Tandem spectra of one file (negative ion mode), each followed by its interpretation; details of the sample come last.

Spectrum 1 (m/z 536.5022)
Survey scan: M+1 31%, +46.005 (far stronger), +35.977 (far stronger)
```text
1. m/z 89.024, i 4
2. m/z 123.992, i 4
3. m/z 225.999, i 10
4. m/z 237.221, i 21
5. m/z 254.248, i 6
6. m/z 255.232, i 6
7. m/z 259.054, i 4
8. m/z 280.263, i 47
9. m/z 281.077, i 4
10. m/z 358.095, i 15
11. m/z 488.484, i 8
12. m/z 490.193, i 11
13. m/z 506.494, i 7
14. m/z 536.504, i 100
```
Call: Likely the lipid Cer 34:1;O2 (C34H67NO3, [M-H]-). Another ion of the same compound would help confirm this. tR 464 s. Energy setting: 35.

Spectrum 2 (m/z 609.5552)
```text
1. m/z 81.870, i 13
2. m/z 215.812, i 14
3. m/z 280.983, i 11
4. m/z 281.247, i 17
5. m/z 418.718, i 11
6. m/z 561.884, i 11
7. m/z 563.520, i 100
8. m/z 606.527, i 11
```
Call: Likely inorganic or metal-containing ion. The spectrum may be mixed. tR 467 s. Energy setting: 35.

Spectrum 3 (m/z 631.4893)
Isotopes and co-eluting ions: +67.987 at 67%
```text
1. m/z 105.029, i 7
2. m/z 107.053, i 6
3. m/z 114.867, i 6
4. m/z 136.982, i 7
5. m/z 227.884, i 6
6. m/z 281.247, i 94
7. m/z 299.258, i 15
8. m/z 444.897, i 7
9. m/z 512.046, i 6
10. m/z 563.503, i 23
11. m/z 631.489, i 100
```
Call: Not annotated. tR 470 s. Energy setting: 35.

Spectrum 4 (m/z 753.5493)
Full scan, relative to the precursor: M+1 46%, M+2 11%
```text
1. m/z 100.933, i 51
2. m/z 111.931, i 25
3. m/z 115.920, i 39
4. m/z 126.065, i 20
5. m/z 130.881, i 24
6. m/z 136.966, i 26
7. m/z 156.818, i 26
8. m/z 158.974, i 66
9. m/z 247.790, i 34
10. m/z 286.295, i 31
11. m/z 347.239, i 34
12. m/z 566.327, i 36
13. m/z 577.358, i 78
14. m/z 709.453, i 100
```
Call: Composition C43H77O10-; not identified further. This scan alone may not settle the call. Much of the strong signal is not assigned to this ion. tR 449 s. Energy setting: 35.

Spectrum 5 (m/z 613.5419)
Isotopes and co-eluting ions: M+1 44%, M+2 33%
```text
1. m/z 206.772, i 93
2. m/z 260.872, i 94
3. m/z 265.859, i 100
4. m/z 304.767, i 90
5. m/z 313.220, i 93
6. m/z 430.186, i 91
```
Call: Likely inorganic or metal-containing ion. tR 462 s. Energy setting: 35.

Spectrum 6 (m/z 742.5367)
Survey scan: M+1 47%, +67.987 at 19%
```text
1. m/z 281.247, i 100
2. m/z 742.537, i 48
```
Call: Likely formula C41H78NO8P ([M-H]-, ion C41H77NO8P-). Class: Glycerophospholipids. tR 456 s. Energy setting: 35.

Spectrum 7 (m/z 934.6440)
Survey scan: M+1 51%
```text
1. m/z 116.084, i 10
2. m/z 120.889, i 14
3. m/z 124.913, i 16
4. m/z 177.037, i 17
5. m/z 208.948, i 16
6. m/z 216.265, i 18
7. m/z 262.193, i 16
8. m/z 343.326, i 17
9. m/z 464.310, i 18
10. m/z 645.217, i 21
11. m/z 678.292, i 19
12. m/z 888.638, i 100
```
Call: Tentative composition C53H93NO10P-. This scan alone may not settle the call. tR 444 s. Energy setting: 35.

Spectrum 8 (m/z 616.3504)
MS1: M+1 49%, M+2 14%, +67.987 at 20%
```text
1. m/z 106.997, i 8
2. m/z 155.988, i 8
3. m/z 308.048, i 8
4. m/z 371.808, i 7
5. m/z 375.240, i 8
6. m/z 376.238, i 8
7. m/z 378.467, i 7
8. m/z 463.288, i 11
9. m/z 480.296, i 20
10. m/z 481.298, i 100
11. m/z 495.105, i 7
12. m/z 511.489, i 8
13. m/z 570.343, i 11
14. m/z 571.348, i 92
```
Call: Tentative formulas, best first: C27H55NO12P-, score 0.12. Neutral losses: CH2O2 to 570.343. tR 445 s. Energy setting: 35.

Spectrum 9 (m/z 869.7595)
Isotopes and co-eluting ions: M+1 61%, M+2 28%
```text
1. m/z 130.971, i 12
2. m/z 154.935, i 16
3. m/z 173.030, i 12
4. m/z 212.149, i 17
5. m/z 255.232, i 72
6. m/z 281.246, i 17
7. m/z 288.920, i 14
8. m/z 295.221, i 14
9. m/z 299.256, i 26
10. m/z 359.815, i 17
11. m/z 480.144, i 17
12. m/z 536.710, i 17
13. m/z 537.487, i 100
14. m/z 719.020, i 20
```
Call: Tentative composition C56H101O6-. tR 472 s. Energy setting: 35.

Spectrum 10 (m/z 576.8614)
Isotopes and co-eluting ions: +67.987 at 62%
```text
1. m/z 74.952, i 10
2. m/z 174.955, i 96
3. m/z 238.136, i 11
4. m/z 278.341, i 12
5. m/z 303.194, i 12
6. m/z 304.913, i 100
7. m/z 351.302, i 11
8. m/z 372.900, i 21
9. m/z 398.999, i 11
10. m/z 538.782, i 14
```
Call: Likely inorganic or metal-containing ion. tR 443 s. Energy setting: 35.

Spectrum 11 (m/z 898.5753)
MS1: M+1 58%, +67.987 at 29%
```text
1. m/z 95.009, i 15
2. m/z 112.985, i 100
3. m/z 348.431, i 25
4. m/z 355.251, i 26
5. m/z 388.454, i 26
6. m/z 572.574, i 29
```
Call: Tentative composition C46H86NNaO12P-. Another ion of the same compound would help confirm this. tR 449 s. Energy setting: 35.

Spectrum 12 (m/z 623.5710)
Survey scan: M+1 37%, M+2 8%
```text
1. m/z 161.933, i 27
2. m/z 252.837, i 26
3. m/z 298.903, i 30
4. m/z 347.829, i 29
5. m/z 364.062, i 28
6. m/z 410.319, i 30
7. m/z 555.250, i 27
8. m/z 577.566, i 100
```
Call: Tentative composition C38H75N2O4-. Much of the strong signal is not assigned to this ion. tR 461 s. Energy setting: 35.

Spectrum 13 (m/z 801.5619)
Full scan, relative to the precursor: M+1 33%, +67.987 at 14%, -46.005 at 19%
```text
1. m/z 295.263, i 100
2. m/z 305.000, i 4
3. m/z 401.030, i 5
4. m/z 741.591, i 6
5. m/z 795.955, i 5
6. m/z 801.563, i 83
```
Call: Tentative composition C44H82O10P-. tR 444 s. Energy setting: 35.

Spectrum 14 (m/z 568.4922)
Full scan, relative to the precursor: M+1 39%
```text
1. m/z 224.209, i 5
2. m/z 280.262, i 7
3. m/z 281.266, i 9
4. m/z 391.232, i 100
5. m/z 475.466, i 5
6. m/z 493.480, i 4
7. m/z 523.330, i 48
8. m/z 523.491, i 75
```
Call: Tentative composition C34H66NO5-. This scan alone may not settle the call. Much of the strong signal is not assigned to this ion. tR 434 s. Energy setting: 35.

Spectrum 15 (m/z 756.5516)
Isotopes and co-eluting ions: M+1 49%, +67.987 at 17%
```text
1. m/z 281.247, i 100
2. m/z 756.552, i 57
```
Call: Likely formula C42H80NO8P ([M-H]-, ion C42H79NO8P-). tR 460 s. Energy setting: 35.
Candidates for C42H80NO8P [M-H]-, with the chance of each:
  CCCCCCCCC=CCCCCCCCC(=O)OCC(COP(=O)(O)OCCNC)OC(=O)CCCCCCCC=CCCCCCCCC 0.17
  PE-NMe(18:1(11Z)/18:1(11Z)), CCCCCCC=CCCCCCCCCCC(=O)OCC(COP(=O)(O)OCCNC)OC(=O)CCCCCCCCCC=CCCCCCC 0.04
  CCCCCCCCCCCC=CCCCCC(=O)OC(COC=CCCCCCCCCC(C)C)COP(=O)(O)OCCNC(=O)CCCCC 0.04
  CCCCCCC=CCCCCCCCCCC(=O)OC(COC=CCCCCCCCCC(C)C)COP(=O)(O)OCCNC(=O)CCCCC 0.04
  CCCCCCCCC=CCCCCCCCC(=O)OC(COC=CCCCCCCCCC(C)C)COP(=O)(O)OCCNC(=O)CCCCC 0.04
  not listed 0.67

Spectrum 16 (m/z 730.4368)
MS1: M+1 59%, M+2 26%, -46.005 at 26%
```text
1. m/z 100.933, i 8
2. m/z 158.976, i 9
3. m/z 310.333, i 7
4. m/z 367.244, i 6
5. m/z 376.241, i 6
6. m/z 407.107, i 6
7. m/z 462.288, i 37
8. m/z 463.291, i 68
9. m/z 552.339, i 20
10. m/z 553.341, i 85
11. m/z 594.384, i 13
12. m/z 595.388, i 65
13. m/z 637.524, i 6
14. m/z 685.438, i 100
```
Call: Tentative formulas, best first: C37H64NO13-, score 0.49. tR 457 s. Energy setting: 35.

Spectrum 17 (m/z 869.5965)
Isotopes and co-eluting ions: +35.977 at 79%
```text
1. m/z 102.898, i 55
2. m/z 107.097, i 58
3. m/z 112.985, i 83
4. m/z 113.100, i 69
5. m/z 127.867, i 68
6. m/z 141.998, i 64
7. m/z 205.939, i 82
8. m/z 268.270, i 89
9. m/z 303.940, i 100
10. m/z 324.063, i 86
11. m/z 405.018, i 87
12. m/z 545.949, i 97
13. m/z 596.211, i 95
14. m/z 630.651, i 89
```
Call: Tentative composition C45H87N2NaO10P-. Another ion of the same compound would help confirm this. tR 456 s. Energy setting: 35.

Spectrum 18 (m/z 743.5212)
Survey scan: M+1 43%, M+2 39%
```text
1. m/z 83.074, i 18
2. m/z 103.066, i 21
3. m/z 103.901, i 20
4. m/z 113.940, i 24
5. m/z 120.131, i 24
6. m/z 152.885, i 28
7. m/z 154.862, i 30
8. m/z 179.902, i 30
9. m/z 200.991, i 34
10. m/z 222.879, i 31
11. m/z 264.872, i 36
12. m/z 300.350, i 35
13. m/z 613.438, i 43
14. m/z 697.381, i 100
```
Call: Tentative composition C42H76ClO8-. Another ion of the same compound would help confirm this. Much of the strong signal is not assigned to this ion. tR 447 s. Energy setting: 35.

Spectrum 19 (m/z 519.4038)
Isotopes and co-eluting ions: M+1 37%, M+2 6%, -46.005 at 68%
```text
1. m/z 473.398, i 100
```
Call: Tentative composition C32H55O5-. tR 450 s. Energy setting: 35.

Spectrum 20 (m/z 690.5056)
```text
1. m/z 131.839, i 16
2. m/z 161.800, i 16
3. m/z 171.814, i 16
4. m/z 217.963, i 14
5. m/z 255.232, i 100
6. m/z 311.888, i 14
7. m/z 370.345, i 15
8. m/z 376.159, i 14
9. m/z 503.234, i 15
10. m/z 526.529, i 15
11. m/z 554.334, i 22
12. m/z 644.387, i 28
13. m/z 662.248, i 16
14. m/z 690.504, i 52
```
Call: Fragment formulas: 370.345 C26H44N-, 255.232 C16H31O2-. A weak lead: PE 32:0, C37H74NO8P, [M-H]-. tR 455 s. Energy setting: 35.

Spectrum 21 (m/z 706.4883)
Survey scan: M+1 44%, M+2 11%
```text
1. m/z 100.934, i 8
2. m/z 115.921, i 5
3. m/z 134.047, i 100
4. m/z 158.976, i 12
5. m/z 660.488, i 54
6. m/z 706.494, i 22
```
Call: Main product ions: 660.488 C40H62N5O3-, 134.047 C5H4N5-. Likely formula C40H63N5O3 ([M+HCOO]-, ion C41H64N5O5-). tR 433 s. Energy setting: 35.
Candidates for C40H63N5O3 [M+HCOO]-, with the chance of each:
  adenosylhopane, CC(CCC1OC(n2cnc3c(N)ncnc32)C(O)C1O)C1CCC2(C)C1CCC1(C)C2CCC2C3(C)CCCC(C)(C)C3CCC21C 0.32
  CC(CCC1OC(n2cnc3c(N)ncnc32)C(O)C1O)C1CC2CCC3(C)C(CCC4C5(C)CCCC(C)(C)C5CCC43C)C2(C)C1 0.03
  not listed 0.65

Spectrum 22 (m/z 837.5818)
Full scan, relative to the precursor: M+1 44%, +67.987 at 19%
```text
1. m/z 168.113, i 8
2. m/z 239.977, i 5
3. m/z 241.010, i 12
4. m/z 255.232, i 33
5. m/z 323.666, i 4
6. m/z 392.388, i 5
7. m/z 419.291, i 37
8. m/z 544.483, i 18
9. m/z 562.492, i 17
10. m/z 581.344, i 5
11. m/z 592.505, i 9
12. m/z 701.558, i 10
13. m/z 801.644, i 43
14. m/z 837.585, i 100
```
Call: Tentative composition C44H87ClN2O8P-. Another ion of the same compound would help confirm this. tR 452 s. Energy setting: 35.

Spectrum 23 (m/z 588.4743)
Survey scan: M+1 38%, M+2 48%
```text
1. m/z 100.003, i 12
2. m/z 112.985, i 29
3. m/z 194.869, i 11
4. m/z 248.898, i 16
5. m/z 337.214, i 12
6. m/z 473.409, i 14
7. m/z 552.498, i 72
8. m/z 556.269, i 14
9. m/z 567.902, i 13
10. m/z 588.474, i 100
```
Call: Neutral losses: HCl to 552.498. tR 439 s. Energy setting: 35.

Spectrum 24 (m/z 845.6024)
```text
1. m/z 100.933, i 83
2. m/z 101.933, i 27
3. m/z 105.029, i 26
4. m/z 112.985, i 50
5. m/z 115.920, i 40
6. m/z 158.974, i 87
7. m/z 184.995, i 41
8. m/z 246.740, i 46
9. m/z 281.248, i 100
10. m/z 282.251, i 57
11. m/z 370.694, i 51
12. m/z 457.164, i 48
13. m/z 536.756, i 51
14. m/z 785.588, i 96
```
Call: Tentative composition C43H87N2NaO10P-. Another ion of the same compound would help confirm this. The spectrum may be mixed. tR 471 s. Energy setting: 35.

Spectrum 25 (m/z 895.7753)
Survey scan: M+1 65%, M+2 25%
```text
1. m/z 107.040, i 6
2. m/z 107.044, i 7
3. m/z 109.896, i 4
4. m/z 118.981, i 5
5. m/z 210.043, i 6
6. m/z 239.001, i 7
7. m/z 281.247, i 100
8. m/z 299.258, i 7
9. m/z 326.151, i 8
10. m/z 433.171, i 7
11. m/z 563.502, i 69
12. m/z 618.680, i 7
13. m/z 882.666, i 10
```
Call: Fragment formulas: 563.502 C36H67O4-, 299.258 C18H35O3-, 281.247 C18H33O2-. Tentative composition C58H103O6-. tR 472 s. Energy setting: 35.

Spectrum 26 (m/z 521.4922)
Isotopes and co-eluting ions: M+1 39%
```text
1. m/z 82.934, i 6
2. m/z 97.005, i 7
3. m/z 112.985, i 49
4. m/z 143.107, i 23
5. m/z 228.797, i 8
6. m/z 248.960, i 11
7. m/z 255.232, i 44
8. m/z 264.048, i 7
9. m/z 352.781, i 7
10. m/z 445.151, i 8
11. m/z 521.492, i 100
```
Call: Composition C34H65O3-; not identified further. This scan alone may not settle the call. tR 447 s. Energy setting: 35.

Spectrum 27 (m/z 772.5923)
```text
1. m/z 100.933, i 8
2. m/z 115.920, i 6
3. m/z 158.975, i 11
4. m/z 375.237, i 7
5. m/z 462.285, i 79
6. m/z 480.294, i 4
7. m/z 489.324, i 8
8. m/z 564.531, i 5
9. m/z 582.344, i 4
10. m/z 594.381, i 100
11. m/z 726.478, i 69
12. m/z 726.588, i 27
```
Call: Assigned ions: 726.588 C42H80NO8-, 375.237 C19H35O7-. Composition C43H82NO10-; not identified further. Much of the strong signal is not assigned to this ion. The spectrum may be mixed. tR 464 s. Energy setting: 35.

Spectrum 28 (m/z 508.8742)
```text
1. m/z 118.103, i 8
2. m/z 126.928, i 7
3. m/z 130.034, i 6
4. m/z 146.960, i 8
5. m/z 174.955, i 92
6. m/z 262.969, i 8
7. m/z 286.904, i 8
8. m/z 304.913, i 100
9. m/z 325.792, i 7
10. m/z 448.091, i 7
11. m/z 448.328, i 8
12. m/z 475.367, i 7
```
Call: Likely inorganic or metal-containing ion. The spectrum may be mixed. tR 453 s. Energy setting: 35.

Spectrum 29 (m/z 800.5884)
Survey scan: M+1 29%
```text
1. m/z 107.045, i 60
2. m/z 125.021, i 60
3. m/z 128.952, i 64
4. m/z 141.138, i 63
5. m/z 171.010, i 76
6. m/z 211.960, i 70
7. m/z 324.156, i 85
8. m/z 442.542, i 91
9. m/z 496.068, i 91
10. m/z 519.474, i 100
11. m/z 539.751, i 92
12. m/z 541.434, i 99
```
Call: Tentative composition C44H82NO11-. This scan alone may not settle the call. Much of the strong signal is not assigned to this ion. tR 444 s. Energy setting: 35.

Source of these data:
Species: Homo sapiens
Acquired on: Obitrap ID-X Tribrid
Study design: Human tibial bone from four body donors was sampled fresh and again after skeletonisation outdoors at several post-mortem intervals. Metabolomics and lipidomics were run to find markers that separate fresh from decomposed bone and estimate the post-mortem interval.
Sample: material: tibial bone; clinical group: deceased body donor; time: 834 days post-mortem; method: HILIC, negative ESI, metabolomics; decomposition stage: Skeletonised
Dataset: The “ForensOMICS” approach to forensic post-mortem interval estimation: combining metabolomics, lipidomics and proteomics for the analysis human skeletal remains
